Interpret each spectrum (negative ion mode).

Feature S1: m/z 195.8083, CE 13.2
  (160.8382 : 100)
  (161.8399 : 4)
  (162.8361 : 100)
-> Likely inorganic or metal-containing ion. (p = 0.80). Observed at 0.1 min.

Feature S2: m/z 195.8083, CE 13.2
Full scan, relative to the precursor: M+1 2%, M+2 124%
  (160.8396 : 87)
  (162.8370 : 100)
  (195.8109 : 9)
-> Likely inorganic or metal-containing ion. (p = 0.80). Observed at 0.7 min.

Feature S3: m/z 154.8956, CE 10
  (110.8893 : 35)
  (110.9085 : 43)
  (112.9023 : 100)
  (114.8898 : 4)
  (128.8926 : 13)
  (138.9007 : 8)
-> Likely inorganic or metal-containing ion. (p = 0.80). Observed at 1.1 min.

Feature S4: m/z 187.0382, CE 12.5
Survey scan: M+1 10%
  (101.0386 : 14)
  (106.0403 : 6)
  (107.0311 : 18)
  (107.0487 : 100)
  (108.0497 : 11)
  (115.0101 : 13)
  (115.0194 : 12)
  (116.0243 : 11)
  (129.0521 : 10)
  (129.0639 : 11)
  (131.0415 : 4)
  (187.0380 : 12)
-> Tentative composition C11H7O3-. Much of the strong signal is not assigned to this ion. Observed at 1.2 min.

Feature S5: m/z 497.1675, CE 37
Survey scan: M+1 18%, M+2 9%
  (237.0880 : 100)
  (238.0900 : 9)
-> Tentative composition C16H34N4NaO8S2-. This ion alone may not settle the call. (p = 0.84). Observed at 1.2 min.

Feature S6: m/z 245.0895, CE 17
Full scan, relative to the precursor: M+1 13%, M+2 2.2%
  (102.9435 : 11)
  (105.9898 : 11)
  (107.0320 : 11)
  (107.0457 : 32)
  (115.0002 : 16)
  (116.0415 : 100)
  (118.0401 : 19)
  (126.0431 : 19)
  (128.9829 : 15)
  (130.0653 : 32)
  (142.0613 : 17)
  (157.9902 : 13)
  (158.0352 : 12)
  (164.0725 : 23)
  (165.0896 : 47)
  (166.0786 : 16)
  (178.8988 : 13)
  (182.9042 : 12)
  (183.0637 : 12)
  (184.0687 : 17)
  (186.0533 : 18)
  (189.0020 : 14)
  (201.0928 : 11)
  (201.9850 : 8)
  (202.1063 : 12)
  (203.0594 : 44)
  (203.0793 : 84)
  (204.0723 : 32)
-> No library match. No confident formula. Losses from the precursor: C2H2O to 203.0793. Observed at 1.3 min.

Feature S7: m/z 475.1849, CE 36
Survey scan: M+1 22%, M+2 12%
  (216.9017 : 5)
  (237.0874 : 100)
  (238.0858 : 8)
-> Tentative composition C16H35N4O8S2-. This scan alone may not settle the call. (p = 0.84). Observed at 1.4 min.
Peaks: 237.0874 C11H13N2O4-

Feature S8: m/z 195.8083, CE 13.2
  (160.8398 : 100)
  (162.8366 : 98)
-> Likely inorganic or metal-containing ion. (p = 0.80). Observed at 1.4 min.

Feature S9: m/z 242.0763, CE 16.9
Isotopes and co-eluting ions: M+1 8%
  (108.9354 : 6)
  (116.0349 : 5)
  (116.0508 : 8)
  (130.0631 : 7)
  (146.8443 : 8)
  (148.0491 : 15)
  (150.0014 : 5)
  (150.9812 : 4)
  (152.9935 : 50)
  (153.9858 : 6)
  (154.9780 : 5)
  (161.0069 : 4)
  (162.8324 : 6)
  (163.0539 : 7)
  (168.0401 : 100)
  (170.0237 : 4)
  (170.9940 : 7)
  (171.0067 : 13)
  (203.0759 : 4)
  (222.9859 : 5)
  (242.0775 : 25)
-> Tentative composition C9H12N3O5-. (p = 0.57). Observed at 2.0 min.
Peaks: 116.0349 C4H6NO3-; 168.0401 C6H6N3O3- loss of C3H6O2; 242.0775 C9H12N3O5- precursor

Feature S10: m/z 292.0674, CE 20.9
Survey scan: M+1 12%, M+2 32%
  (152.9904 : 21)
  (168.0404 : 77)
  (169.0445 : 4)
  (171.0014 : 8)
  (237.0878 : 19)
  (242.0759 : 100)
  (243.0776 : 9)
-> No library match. Tentative formulas, best first: C9H15N3O6P-, score 0.11. Observed at 2.0 min.

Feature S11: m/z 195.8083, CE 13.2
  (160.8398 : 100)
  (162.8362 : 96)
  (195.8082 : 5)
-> Likely inorganic or metal-containing ion. (p = 0.80). Observed at 2.1 min.

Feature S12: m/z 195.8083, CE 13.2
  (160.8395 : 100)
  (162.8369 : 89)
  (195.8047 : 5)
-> Likely inorganic or metal-containing ion. (p = 0.80). Observed at 2.4 min.

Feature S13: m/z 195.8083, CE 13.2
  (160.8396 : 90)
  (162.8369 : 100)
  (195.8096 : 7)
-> Likely inorganic or metal-containing ion. (p = 0.80). Observed at 2.8 min.

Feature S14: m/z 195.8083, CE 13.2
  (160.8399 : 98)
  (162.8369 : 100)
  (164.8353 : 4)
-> Likely inorganic or metal-containing ion. (p = 0.80). Observed at 3.2 min.

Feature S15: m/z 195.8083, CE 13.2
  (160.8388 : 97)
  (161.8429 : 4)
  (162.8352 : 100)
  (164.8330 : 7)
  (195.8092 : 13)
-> Likely inorganic or metal-containing ion. (p = 0.80). Observed at 3.6 min.

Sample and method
Sample origin: Homo sapiens
Acquired on: Agilent 6550 QTOF
Material: follicular fluid
Method: RPLC negative mode
This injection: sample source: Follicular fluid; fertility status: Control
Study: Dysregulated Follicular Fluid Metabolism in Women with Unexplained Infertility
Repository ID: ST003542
